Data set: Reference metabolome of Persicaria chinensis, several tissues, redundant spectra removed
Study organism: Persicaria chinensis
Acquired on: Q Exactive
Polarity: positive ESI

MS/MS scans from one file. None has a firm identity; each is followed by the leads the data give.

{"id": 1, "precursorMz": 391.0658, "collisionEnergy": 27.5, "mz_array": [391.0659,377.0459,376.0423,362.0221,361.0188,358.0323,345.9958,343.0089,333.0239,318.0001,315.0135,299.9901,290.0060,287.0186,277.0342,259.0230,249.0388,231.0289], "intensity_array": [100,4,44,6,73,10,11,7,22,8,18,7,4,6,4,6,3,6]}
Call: C18H15O10+; most likely C18H14O10 as [M+H]+. No structure assigned. Class: Tannins.
Chance of each structure for C18H14O10 [M+H]+: COc1c(OC)c2oc(=O)c3c(O)c(OC)c(OC)c4oc(=O)c(c1O)c2c43 (in silico) (0.07); COc1c(OC)c2oc(=O)c3c(OC)c(O)c(O)c4oc(=O)c(c1OC)c2c43 (in silico) (0.03); something else (0.90)
Fragment ions: m/z 231.0289 C12H7O5+; m/z 249.0388 C12H9O6+; m/z 277.0342 C13H9O7+; m/z 333.0239 C15H9O9+ (loss of C3H6O); m/z 358.0323 C17H10O9+•; m/z 361.0188 C16H9O10+ (loss of C2H6); m/z 376.0423 C17H12O10+•; m/z 391.0659 precursor

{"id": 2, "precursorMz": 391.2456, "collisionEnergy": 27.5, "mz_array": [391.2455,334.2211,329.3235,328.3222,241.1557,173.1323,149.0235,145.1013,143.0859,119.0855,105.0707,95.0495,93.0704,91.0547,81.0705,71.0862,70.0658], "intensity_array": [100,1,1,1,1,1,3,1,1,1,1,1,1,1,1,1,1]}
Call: Fragments with one fitting formula: 173.1323 C13H17+, 145.1013 C11H13+, 143.0859 C11H11+, 119.0855 C9H11+, 95.0495 C6H7O+, 93.0704 C7H9+, 91.0547 C7H7+. Formula: undetermined. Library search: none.

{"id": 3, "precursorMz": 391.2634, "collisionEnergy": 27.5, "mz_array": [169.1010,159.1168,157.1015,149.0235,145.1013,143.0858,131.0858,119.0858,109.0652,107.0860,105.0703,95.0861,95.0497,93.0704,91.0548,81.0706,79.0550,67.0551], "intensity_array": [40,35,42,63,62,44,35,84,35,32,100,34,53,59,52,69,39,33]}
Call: Fragments with one fitting formula: 169.1010 C13H13+, 159.1168 C12H15+, 157.1015 C12H13+, 145.1013 C11H13+, 143.0858 C11H11+, 131.0858 C10H11+, 119.0858 C9H11+, 109.0652 C7H9O+, 107.0860 C8H11+, 105.0703 C8H9+, 95.0861 C7H11+, 95.0497 C6H7O+, 93.0704 C7H9+, 91.0548 C7H7+. Possible markers: 91.0548 (benzyl or tropylium). Formula: undetermined. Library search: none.

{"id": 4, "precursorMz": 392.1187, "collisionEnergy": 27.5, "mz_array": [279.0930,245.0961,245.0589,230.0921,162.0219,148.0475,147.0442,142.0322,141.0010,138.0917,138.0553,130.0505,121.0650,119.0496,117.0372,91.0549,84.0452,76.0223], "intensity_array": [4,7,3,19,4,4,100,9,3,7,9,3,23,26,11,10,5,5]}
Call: Fragments with one fitting formula: 138.0917 C8H12NO+, 138.0553 C7H8NO2+, 121.0650 C8H9O+, 91.0549 C7H7+. Formula: undetermined. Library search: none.

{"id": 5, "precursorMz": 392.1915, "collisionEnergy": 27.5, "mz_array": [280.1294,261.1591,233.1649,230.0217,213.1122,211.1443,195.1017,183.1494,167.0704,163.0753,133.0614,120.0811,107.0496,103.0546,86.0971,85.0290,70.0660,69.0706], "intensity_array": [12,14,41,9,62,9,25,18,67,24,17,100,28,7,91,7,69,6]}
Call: Best ion formula, uncertain: C17H30NO9+.
Fragment ions: m/z 69.0706 C5H9+; m/z 85.0290 C4H5O2+; m/z 103.0546 C8H7+; m/z 107.0496 C7H7O+; m/z 163.0753 C10H11O2+; m/z 167.0704 C9H11O3+; m/z 195.1017 C11H15O3+; m/z 213.1122 C11H17O4+

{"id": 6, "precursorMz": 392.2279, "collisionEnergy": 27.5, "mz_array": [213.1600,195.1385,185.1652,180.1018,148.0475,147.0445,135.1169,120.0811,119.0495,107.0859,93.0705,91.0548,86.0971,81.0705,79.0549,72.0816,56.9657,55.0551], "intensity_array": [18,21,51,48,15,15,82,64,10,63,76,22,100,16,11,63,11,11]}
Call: Best ion formula, uncertain: C18H34NO8+.
Fragment ions: m/z 55.0551 C4H7+; m/z 79.0549 C6H7+; m/z 81.0705 C6H9+; m/z 91.0548 C7H7+; m/z 93.0705 C7H9+; m/z 107.0859 C8H11+; m/z 119.0495 C8H7O+; m/z 135.1169 C10H15+; m/z 147.0445 C9H7O2+; m/z 180.1018 C10H14NO2+; m/z 195.1385 C12H19O2+

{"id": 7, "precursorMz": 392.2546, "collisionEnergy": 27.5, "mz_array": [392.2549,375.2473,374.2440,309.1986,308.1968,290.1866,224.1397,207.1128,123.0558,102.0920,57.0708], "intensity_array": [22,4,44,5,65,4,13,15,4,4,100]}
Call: C21H34N3O4+; most likely C21H33N3O4 as [M+H]+. No structure assigned.
Chance of each structure for C21H33N3O4 [M+H]+: CC(C)(C)C(=O)Nc1cc(NC(=O)C(C)(C)C)c(O)c(NC(=O)C(C)(C)C)c1 (in silico) (0.19); something else (0.81)
Fragment ions: m/z 57.0708 C4H9+; m/z 102.0920 C5H12NO+; m/z 207.1128 C11H15N2O2+; m/z 224.1397 C11H18N3O2+; m/z 290.1866 C16H24N3O2+; m/z 308.1968 C16H26N3O3+ (loss of C5H8O); m/z 374.2440 C21H32N3O3+ (loss of H2O); m/z 392.2549 precursor

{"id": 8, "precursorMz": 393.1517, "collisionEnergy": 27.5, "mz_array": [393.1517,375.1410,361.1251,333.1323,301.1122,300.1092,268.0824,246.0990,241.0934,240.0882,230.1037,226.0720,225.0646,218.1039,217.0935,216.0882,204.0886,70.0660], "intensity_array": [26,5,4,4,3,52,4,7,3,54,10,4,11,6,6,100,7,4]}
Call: Tentatively COC(=O)NC(C(=O)OC)C(O)Cc1c(C)nc2n(C)c3nc[nH]c3c(=O)n12 (C16H20N6O6, [M+H]+).
Chance of each structure for C16H20N6O6 [M+H]+: COC(=O)NC(C(=O)OC)C(O)Cc1c(C)nc2n(C)c3nc[nH]c3c(=O)n12 (0.66); COC(=O)NC(CC(O)c1c(C)nc2n(C)c3nc[nH]c3c(=O)n12)C(=O)OC (in silico) (0.03); something else (0.31)
Fragment ions: m/z 204.0886 C9H10N5O+; m/z 216.0882 C10H10N5O+; m/z 218.1039 C10H12N5O+; m/z 225.0646 C11H7N5O+•; m/z 230.1037 C11H12N5O+; m/z 240.0882 C12H10N5O+; m/z 246.0990 C11H12N5O2+; m/z 300.1092 C14H14N5O3+ (loss of C2H7NO3); m/z 361.1251 C15H17N6O5+ (loss of CH4O); m/z 375.1410 C16H19N6O5+ (loss of H2O); m/z 393.1517 precursor

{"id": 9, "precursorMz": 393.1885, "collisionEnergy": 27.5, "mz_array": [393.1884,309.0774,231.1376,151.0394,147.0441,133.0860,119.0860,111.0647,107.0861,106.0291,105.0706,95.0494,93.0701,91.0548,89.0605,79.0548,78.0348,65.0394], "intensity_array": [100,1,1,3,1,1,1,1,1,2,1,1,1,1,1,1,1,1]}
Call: Fragments with one fitting formula: 133.0860 C6H13O3+, 119.0860 C9H11+, 107.0861 C8H11+, 95.0494 C6H7O+, 93.0701 C7H9+, 91.0548 C7H7+, 79.0548 C6H7+. Possible markers: 133.0860 (polyethylene glycol unit), 91.0548 (benzyl or tropylium). Formula: undetermined. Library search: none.

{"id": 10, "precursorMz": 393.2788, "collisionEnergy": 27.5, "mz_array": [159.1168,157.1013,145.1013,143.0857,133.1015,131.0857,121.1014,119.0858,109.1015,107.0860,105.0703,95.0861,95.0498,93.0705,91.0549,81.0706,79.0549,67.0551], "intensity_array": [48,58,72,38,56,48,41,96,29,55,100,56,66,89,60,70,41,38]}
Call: C27H37O2+; most likely C27H36O2 as [M+H]+. No structure assigned.
Chance of each structure for C27H36O2 [M+H]+: 3-hydroxy-10'-apo-alpha-carotenal, CC(C=CC=O)=CC=CC=C(C)C=CC=C(C)C=CC1C(C)=CC(O)CC1(C)C (0.37); something else (0.63)
Fragment ions: m/z 67.0551 C5H7+; m/z 79.0549 C6H7+; m/z 81.0706 C6H9+; m/z 91.0549 C7H7+; m/z 93.0705 C7H9+; m/z 95.0498 C6H7O+; m/z 95.0861 C7H11+; m/z 105.0703 C8H9+; m/z 107.0860 C8H11+; m/z 109.1015 C8H13+; m/z 119.0858 C9H11+; m/z 121.1014 C9H13+; m/z 131.0857 C10H11+; m/z 133.1015 C10H13+; m/z 143.0857 C11H11+; m/z 145.1013 C11H13+; m/z 157.1013 C12H13+; m/z 159.1168 C12H15+

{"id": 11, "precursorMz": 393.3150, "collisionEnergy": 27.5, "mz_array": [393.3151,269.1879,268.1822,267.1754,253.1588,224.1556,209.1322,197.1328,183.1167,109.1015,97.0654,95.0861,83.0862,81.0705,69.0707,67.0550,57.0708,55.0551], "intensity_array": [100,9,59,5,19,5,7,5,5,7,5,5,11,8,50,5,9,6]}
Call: Tentatively Ergosta-4,6,8(14),22-tetraen-3-one, CC(C)C(C)C=CC(C)C1CCC2=C3C=CC4=CC(=O)CCC4(C)C3CCC21C (C28H40O, [M+H]+).
Chance of each structure for C28H40O [M+H]+: Ergosta-4,6,8(14),22-tetraen-3-one, CC(C)C(C)C=CC(C)C1CCC2=C3C=CC4=CC(=O)CCC4(C)C3CCC21C (0.66); something else (0.34)
Fragment ions: m/z 55.0551 C4H7+; m/z 57.0708 C4H9+; m/z 67.0550 C5H7+; m/z 69.0707 C5H9+; m/z 81.0705 C6H9+; m/z 83.0862 C6H11+; m/z 95.0861 C7H11+; m/z 97.0654 C6H9O+; m/z 109.1015 C8H13+; m/z 183.1167 C14H15+; m/z 197.1328 C15H17+; m/z 209.1322 C16H17+; m/z 253.1588 C18H21O+; m/z 267.1754 C19H23O+; m/z 268.1822 C19H24O+•; m/z 393.3151 precursor

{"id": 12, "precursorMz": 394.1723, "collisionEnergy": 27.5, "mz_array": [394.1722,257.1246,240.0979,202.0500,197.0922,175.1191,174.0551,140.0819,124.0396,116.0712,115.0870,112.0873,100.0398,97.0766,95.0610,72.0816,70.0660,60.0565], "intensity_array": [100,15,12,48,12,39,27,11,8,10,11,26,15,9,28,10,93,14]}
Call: C17H24N5O6+; most likely C17H23N5O6 as [M+H]+. No structure assigned.
Fragment ions: m/z 70.0660 C4H8N+; m/z 72.0816 C4H10N+; m/z 95.0610 C5H7N2+; m/z 97.0766 C5H9N2+; m/z 100.0398 C4H6NO2+; m/z 112.0873 C5H10N3+; m/z 115.0870 C5H11N2O+; m/z 116.0712 C5H10NO2+; m/z 124.0396 C6H6NO2+; m/z 140.0819 C6H10N3O+; m/z 174.0551 C10H8NO2+; m/z 175.1191 C6H15N4O2+; m/z 197.0922 C9H13N2O3+; m/z 202.0500 C11H8NO3+; m/z 240.0979 C10H14N3O4+; m/z 257.1246 C10H17N4O4+; m/z 394.1722 precursor

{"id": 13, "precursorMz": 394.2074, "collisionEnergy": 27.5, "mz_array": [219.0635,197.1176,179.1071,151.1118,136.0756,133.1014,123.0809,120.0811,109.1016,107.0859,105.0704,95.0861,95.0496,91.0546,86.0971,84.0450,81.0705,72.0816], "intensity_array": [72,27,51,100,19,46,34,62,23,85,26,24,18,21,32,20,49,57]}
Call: Best ion formula, uncertain: C17H32NO9+.
Fragment ions: m/z 81.0705 C6H9+; m/z 91.0546 C7H7+; m/z 95.0496 C6H7O+; m/z 95.0861 C7H11+; m/z 105.0704 C8H9+; m/z 107.0859 C8H11+; m/z 109.1016 C8H13+; m/z 123.0809 C8H11O+; m/z 133.1014 C10H13+; m/z 151.1118 C10H15O+; m/z 179.1071 C11H15O2+; m/z 197.1176 C11H17O3+

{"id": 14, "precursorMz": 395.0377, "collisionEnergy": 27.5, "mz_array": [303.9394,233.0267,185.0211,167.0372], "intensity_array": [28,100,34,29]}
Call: Best ion formula, uncertain: C13H17N4NaO3PS2+.

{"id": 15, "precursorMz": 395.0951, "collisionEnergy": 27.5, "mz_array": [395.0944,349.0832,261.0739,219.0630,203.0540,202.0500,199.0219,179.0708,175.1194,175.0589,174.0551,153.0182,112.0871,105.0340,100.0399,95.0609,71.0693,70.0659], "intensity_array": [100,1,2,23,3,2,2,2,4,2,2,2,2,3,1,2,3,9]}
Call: Losses from the precursor: C6H8O6 to 219.0630. Fragments with one fitting formula: 112.0871 C5H10N3+, 100.0399 C4H6NO2+, 95.0609 C5H7N2+. Formula: undetermined. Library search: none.

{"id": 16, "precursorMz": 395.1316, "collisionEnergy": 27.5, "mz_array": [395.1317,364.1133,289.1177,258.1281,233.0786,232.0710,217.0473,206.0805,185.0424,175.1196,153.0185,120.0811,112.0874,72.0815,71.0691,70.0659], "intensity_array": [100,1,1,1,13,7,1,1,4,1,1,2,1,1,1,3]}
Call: Losses from the precursor: C6H10O5 to 233.0786. Fragments with one fitting formula: 120.0811 C8H10N+, 112.0874 C5H10N3+. Possible markers: 120.0811 (phenylalanine immonium). Formula candidates: C15H19N6O7+ (80% of fragment height). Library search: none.

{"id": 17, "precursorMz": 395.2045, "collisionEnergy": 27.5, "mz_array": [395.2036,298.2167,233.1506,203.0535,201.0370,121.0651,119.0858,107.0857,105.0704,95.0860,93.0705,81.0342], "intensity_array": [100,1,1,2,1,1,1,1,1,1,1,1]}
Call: Best ion formula, uncertain: C19H32NaO7+.
Chance of each structure for C19H32O7 [M+Na]+: 9-Hydroxy-7-megastigmen-3-one glucoside, CC(C=CC1C(C)CC(=O)CC1(C)C)OC1OC(CO)C(O)C(O)C1O (0.19); CC(=O)CCC1=C(C)CCC(OC2OC(CO)C(O)C(O)C2O)C1(C)C (0.07); CC(C=CC1C(C)C(=O)CCC1(C)C)OC1OC(CO)C(O)C(O)C1O (0.03); something else (0.71)
Fragment ions: m/z 81.0342 C5H5O+; m/z 93.0705 C7H9+; m/z 95.0860 C7H11+; m/z 105.0704 C8H9+; m/z 107.0857 C8H11+; m/z 119.0858 C9H11+; m/z 121.0651 C8H9O+; m/z 201.0370 C6H10NaO6+; m/z 203.0535 C6H12NaO6+; m/z 233.1506 C13H22NaO2+; m/z 395.2036 precursor

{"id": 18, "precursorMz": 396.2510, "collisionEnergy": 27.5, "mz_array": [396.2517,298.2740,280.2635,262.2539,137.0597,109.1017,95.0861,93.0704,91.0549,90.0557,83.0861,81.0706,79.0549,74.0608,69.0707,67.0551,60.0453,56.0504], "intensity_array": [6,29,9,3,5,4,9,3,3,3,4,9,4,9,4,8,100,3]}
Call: A weak lead: SPBP 18:1;O3, C18H38NO6P, [M+H]+.
Fragment ions: m/z 60.0453 C2H6NO+; m/z 67.0551 C5H7+; m/z 74.0608 C3H8NO+; m/z 81.0706 C6H9+; m/z 95.0861 C7H11+; m/z 109.1017 C8H13+; m/z 137.0597 C8H9O2+; m/z 298.2740 C18H36NO2+ (loss of H3PO4); m/z 396.2517 precursor

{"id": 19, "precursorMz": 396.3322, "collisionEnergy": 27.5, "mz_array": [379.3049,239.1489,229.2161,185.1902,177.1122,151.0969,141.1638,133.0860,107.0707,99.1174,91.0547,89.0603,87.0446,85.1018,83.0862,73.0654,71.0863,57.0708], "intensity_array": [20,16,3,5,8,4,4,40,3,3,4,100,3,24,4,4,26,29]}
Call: [M+NH4]+ of C20H42O6; a weak lead is 2-[2-[2-[2-(2-decoxyethoxy)ethoxy]ethoxy]ethoxy]ethanol, CCCCCCCCCCOCCOCCOCCOCCOCCO or something close to it.
Chance of each structure for C20H42O6 [M+NH4]+: 2-[2-[2-[2-(2-decoxyethoxy)ethoxy]ethoxy]ethoxy]ethanol, CCCCCCCCCCOCCOCCOCCOCCOCCO (0.53); CCCCC(C)CCCCOCCOCCOCCOCCOCCO (0.06); CCCCCCC(C)CCOCCOCCOCCOCCOCCO (0.05); CC(C)CCCCCCCOCCOCCOCCOCCOCCO (0.04); CCCCCC(C)CCCOCCOCCOCCOCCOCCO (0.04); something else (0.28)
Fragment ions: m/z 57.0708 C4H9+; m/z 71.0863 C5H11+; m/z 83.0862 C6H11+; m/z 85.1018 C6H13+; m/z 89.0603 C4H9O2+; m/z 133.0860 C6H13O3+; m/z 177.1122 C8H17O4+; m/z 185.1902 C12H25O+; m/z 239.1489 C10H23O6+; m/z 379.3049 C20H43O6+ (loss of NH3)

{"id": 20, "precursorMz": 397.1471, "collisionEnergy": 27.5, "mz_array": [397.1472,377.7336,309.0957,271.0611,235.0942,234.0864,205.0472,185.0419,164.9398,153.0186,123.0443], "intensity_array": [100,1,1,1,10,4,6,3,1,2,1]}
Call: [M+Na]+ of C17H26O9; a weak lead is Dihydrosyringin, COc1cc(CCCO)cc(OC)c1OC1OC(CO)C(O)C(O)C1O or something close to it.
Fragment ions: m/z 123.0443 C7H7O2+; m/z 153.0186 C7H5O4+; m/z 185.0419 C6H10NaO5+; m/z 205.0472 C9H10NaO4+; m/z 234.0864 C11H15NaO4+•; m/z 235.0942 C11H16NaO4+; m/z 309.0957 C13H18NaO7+ (loss of C4H8O2); m/z 397.1472 precursor

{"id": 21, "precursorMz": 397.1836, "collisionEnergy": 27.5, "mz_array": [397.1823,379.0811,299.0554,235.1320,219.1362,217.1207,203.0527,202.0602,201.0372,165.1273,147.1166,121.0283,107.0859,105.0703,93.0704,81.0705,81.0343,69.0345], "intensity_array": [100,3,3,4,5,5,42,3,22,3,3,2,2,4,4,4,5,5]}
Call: C18H30NaO8+; most likely C18H30O8 as [M+Na]+. No structure assigned.
Fragment ions: m/z 69.0345 C4H5O+; m/z 81.0343 C5H5O+; m/z 81.0705 C6H9+; m/z 93.0704 C7H9+; m/z 105.0703 C8H9+; m/z 107.0859 C8H11+; m/z 121.0283 C7H5O2+; m/z 147.1166 C11H15+; m/z 165.1273 C11H17O+; m/z 201.0372 C6H10NaO6+; m/z 203.0527 C6H12NaO6+; m/z 217.1207 C12H18NaO2+; m/z 219.1362 C12H20NaO2+; m/z 397.1823 precursor

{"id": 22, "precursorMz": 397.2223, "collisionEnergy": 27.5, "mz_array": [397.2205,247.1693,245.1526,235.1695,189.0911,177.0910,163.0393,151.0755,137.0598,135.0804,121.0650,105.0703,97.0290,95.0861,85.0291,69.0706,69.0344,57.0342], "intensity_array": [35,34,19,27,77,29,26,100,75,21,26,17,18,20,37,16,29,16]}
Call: Best ion formula, uncertain: C21H33O7+.
Fragment ions: m/z 57.0342 C3H5O+; m/z 69.0344 C4H5O+; m/z 69.0706 C5H9+; m/z 85.0291 C4H5O2+; m/z 95.0861 C7H11+; m/z 97.0290 C5H5O2+; m/z 105.0703 C8H9+; m/z 121.0650 C8H9O+; m/z 135.0804 C9H11O+; m/z 137.0598 C8H9O2+; m/z 151.0755 C9H11O2+; m/z 163.0393 C9H7O3+; m/z 177.0910 C11H13O2+; m/z 189.0911 C12H13O2+; m/z 235.1695 C15H23O2+; m/z 247.1693 C16H23O2+; m/z 397.2205 precursor

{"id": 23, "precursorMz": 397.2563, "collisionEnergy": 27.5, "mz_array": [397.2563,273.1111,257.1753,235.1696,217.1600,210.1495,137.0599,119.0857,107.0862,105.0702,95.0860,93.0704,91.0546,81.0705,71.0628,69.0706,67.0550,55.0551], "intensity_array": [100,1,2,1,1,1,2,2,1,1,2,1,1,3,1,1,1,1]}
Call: Fragments with one fitting formula: 137.0599 C8H9O2+, 119.0857 C9H11+, 107.0862 C8H11+, 105.0702 C8H9+, 95.0860 C7H11+, 93.0704 C7H9+, 91.0546 C7H7+. Possible markers: 91.0546 (benzyl or tropylium). Formula: undetermined. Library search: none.

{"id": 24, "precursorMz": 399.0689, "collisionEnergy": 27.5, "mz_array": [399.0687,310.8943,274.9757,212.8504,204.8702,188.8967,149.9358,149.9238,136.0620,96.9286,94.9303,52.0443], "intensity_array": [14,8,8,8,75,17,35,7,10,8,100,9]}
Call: Likely inorganic or metal-containing ion.

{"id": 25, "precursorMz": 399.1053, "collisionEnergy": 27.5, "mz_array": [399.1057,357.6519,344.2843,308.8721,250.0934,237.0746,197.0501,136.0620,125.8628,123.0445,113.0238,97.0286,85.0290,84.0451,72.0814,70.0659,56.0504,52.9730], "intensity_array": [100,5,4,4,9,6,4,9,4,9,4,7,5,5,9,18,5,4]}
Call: Fragments with one fitting formula: 136.0620 C5H6N5+, 123.0445 C7H7O2+, 113.0238 C5H5O3+, 97.0286 C5H5O2+, 85.0290 C4H5O2+. Possible markers: 136.0620 (protonated adenine). Formula: undetermined. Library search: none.
